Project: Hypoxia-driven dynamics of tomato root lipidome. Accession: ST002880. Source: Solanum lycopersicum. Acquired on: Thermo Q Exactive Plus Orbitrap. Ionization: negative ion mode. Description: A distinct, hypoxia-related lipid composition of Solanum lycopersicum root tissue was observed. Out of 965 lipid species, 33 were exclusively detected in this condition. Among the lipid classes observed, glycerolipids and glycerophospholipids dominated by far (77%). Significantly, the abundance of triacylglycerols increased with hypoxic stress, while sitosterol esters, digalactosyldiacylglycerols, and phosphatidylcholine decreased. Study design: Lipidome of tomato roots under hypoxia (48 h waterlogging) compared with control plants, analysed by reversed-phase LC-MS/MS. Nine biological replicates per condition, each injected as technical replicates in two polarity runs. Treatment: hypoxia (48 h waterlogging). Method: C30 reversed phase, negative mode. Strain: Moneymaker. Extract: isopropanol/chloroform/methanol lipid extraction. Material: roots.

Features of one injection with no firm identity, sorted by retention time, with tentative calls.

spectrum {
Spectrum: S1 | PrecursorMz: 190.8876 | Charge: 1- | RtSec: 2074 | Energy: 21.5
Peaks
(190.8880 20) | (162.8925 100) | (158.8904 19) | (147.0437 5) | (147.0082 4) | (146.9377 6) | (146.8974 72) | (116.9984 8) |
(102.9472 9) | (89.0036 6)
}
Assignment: Likely inorganic or metal-containing ion. (p = 0.80)

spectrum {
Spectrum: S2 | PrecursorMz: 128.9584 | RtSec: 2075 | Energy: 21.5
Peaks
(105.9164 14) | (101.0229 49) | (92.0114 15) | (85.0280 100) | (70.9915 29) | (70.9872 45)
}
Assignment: Likely inorganic or metal-containing ion. A better scan would help confirm this. (p = 0.78) The spectrum may be mixed.

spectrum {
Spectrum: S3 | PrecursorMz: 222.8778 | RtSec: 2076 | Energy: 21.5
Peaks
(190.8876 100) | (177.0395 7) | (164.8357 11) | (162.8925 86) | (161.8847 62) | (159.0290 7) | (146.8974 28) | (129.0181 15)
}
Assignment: Likely inorganic or metal-containing ion. (p = 0.80)

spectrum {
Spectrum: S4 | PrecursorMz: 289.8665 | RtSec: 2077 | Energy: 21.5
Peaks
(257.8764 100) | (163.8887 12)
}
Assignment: Likely inorganic or metal-containing ion. A better scan would help confirm this. (p = 0.78)

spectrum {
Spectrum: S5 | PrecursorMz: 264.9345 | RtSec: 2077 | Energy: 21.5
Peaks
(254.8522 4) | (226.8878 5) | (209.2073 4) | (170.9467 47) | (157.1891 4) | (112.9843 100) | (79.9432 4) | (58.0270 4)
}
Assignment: Likely inorganic or metal-containing ion. A better scan would help confirm this. (p = 0.78)

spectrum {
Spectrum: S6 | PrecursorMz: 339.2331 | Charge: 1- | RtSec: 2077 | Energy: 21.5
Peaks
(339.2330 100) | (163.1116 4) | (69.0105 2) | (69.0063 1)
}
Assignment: Ion formula C23H31O2-; adduct and structure open. A better scan would help confirm this.

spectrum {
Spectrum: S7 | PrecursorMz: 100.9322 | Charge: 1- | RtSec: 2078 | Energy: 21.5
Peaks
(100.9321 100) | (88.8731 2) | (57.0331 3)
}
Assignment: Likely inorganic or metal-containing ion. A better scan would help confirm this. (p = 0.78)

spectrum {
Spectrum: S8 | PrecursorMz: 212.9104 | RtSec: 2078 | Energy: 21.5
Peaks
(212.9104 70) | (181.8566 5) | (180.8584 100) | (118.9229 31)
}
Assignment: Likely inorganic or metal-containing ion. (p = 0.80) The spectrum may be mixed.

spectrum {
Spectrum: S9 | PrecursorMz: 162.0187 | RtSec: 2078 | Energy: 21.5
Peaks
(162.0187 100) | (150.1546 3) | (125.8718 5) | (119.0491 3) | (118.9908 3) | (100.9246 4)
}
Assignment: Likely inorganic or metal-containing ion. A better scan would help confirm this. (p = 0.78) The spectrum may be mixed.

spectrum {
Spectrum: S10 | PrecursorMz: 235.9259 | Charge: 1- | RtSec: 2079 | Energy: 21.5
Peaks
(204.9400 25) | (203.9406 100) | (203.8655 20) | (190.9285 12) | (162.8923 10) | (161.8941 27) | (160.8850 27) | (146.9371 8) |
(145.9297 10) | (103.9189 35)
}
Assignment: Likely inorganic or metal-containing ion. (p = 0.80)

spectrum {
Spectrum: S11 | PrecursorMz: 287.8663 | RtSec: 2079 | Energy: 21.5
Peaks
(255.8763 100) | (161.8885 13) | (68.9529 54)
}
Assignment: Likely inorganic or metal-containing ion. (p = 0.80)

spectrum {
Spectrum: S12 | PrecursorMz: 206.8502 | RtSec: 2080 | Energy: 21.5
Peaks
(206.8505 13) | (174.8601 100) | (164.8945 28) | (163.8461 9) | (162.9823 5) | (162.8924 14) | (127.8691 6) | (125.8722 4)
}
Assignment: Likely inorganic or metal-containing ion. (p = 0.80) The spectrum may be mixed.

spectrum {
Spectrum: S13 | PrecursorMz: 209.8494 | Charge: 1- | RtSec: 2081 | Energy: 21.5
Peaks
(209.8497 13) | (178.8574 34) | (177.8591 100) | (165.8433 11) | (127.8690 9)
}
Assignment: Likely inorganic or metal-containing ion. (p = 0.80)

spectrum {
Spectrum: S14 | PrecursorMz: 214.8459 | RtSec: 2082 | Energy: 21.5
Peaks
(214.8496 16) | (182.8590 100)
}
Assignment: Likely inorganic or metal-containing ion. A better scan would help confirm this. (p = 0.78) The spectrum may be mixed.

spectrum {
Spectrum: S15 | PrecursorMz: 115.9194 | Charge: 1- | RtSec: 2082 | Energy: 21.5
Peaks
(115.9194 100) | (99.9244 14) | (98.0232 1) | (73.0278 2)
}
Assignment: Likely inorganic or metal-containing ion. (p = 0.80)

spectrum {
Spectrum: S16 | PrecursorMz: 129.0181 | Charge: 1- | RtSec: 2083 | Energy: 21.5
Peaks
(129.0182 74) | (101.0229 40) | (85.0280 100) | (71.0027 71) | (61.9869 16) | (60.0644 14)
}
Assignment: Neutral losses: CO to 101.0229, CO2 to 85.0280. The spectrum may be mixed.

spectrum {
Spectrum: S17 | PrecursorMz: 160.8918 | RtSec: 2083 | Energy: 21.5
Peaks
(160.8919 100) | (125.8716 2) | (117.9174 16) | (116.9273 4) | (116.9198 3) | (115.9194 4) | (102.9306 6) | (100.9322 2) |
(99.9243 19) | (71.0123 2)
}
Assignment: Likely inorganic or metal-containing ion. (p = 0.80) The spectrum may be mixed.

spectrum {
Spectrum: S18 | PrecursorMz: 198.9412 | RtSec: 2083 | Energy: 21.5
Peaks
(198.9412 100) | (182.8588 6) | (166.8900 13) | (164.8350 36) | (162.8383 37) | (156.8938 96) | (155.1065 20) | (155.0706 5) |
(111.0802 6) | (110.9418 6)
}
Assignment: Likely inorganic or metal-containing ion. (p = 0.80) The spectrum may be mixed.

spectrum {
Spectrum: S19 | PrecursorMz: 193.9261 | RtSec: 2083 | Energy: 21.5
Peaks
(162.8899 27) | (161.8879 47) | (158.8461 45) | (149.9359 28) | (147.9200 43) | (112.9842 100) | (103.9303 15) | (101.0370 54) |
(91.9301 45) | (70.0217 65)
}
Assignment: Likely inorganic or metal-containing ion. (p = 0.80) The spectrum may be mixed.

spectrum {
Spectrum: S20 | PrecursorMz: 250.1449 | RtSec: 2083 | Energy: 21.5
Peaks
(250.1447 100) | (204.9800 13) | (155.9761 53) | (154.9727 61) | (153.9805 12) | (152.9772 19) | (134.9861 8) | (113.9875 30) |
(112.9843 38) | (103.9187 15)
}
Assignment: Likely inorganic or metal-containing ion. (p = 0.80) The spectrum may be mixed.

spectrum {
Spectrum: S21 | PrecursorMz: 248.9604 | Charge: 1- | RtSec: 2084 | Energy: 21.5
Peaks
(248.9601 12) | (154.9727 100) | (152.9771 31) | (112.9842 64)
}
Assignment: Likely inorganic or metal-containing ion. (p = 0.80)

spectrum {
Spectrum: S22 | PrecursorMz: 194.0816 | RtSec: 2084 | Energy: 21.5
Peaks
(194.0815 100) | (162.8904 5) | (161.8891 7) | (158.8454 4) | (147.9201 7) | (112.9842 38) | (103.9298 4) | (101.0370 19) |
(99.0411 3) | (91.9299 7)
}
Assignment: Likely inorganic or metal-containing ion. A better scan would help confirm this. (p = 0.78)

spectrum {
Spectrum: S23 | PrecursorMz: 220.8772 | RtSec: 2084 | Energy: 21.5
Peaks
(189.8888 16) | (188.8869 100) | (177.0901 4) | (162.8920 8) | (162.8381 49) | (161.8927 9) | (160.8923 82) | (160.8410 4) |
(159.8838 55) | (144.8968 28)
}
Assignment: Likely inorganic or metal-containing ion. (p = 0.80)

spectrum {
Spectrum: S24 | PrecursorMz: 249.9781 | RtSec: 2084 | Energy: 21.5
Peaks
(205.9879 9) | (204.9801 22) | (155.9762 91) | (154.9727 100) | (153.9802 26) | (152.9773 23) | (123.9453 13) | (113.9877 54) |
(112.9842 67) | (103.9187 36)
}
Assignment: Likely inorganic or metal-containing ion. (p = 0.80) The spectrum may be mixed.

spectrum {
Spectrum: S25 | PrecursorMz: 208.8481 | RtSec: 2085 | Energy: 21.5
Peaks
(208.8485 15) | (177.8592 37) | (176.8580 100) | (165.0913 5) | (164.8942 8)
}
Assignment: Likely inorganic or metal-containing ion. (p = 0.80)

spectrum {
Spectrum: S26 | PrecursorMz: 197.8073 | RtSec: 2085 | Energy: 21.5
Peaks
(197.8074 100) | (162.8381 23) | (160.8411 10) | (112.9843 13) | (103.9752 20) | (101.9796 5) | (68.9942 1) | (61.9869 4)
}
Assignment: Likely inorganic or metal-containing ion. (p = 0.80)

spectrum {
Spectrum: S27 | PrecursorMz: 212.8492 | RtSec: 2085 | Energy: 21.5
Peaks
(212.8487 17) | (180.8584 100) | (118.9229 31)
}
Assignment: Likely inorganic or metal-containing ion. (p = 0.80) The spectrum may be mixed.

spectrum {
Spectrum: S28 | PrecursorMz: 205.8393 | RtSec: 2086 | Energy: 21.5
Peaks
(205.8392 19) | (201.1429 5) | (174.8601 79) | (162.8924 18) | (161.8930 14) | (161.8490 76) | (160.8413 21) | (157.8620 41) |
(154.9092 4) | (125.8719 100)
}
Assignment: Likely inorganic or metal-containing ion. (p = 0.80)

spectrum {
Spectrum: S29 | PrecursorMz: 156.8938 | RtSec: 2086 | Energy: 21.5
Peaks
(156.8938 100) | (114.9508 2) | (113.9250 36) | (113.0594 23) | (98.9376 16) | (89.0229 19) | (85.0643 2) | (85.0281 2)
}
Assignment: Likely inorganic or metal-containing ion. (p = 0.80) The spectrum may be mixed.

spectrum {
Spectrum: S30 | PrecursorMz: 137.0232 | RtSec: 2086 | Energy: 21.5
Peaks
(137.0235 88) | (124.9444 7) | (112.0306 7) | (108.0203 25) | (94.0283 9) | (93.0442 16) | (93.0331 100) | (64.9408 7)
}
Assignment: Likely inorganic or metal-containing ion. A better scan would help confirm this. (p = 0.78)

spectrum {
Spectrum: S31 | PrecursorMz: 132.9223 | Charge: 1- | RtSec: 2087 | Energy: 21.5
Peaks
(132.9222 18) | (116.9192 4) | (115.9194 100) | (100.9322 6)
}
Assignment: Likely inorganic or metal-containing ion. A better scan would help confirm this. (p = 0.75)

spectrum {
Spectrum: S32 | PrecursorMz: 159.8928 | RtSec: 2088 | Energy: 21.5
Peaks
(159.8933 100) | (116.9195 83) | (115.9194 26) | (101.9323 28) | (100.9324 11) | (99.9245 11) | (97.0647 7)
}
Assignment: Likely inorganic or metal-containing ion. (p = 0.80) The spectrum may be mixed.

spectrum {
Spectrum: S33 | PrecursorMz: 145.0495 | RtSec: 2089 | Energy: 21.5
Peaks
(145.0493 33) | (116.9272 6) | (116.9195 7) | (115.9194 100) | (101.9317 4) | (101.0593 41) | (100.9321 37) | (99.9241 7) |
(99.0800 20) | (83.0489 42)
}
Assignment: Likely inorganic or metal-containing ion. A better scan would help confirm this. (p = 0.78) The spectrum may be mixed.

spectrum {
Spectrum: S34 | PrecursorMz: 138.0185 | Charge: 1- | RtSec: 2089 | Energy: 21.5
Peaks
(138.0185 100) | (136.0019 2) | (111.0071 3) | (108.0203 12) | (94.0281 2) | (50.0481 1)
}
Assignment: Likely inorganic or metal-containing ion. A better scan would help confirm this. (p = 0.78)
